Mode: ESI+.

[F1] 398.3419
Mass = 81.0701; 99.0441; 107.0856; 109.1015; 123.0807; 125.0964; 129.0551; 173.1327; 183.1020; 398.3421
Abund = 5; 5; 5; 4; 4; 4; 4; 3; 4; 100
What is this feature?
Tentative composition C27H44NO+. tR 250 s.
Chance of each structure for C27H43NO [M+H]+: Solanidine, CC1CCC2C(C)C3C(CC4C5CC=C6CC(O)CCC6(C)C5CCC43C)N2C1 20%; other 80%

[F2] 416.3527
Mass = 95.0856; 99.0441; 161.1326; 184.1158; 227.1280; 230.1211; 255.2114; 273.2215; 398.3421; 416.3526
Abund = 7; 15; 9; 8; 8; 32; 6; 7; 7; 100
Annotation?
Composition C27H46NO2+; not identified further. tR 248 s.

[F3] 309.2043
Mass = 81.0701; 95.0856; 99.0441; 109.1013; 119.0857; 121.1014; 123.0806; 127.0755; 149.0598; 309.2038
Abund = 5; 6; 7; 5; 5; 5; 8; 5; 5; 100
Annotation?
C16H30NaO4+; most likely C16H30O4 as [M+Na]+. No structure assigned. Another ion of the same compound would help confirm this. tR 246 s.

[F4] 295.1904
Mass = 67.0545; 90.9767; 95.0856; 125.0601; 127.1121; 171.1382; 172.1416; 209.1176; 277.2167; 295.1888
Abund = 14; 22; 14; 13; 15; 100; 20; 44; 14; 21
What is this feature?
C17H27O4+; most likely C17H26O4 as [M+H]+. No structure assigned. tR 249 s.

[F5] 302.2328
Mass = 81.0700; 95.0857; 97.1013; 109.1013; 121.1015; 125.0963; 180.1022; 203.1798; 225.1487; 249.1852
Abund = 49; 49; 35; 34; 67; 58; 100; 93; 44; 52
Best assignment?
Composition C16H32NO4+; not identified further. tR 252 s.

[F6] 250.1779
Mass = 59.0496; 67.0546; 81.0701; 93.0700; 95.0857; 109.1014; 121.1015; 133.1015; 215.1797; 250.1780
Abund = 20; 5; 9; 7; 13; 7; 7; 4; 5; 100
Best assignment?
[M+Na]+ of C13H25NO2; a weak lead is 13-aminotridec-8-enoic acid, NCCCCC=CCCCCCCC(=O)O or something close to it. Likely class: Fatty Acyls. Another ion of the same compound would help confirm this. tR 247 s.

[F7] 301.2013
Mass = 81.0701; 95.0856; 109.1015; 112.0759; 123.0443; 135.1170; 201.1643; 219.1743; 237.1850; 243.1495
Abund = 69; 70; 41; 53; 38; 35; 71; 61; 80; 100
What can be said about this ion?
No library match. Formula: undetermined. Mass differences fit CH2O2 + H2O to 237.1850. Fragments with one fitting formula: 135.1170 C10H15+, 112.0759 C6H10NO+, 109.1015 C8H13+, 95.0856 C7H11+, 81.0701 C6H9+. tR 245 s.

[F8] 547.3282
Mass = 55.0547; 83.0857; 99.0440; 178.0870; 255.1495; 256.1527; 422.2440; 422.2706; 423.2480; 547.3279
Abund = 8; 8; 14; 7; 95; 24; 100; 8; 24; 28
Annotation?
C32H43N4O4+; most likely C32H42N4O4 as [M+H]+. No structure assigned. Likely class: Tetrapyrroles and derivatives. tR 251 s.

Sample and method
Organism: Homo sapiens
Acquired on: Q Exactive
Study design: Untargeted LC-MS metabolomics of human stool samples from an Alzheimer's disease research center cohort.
Material: stool
Dataset: U19 Stanford ADRC Samples
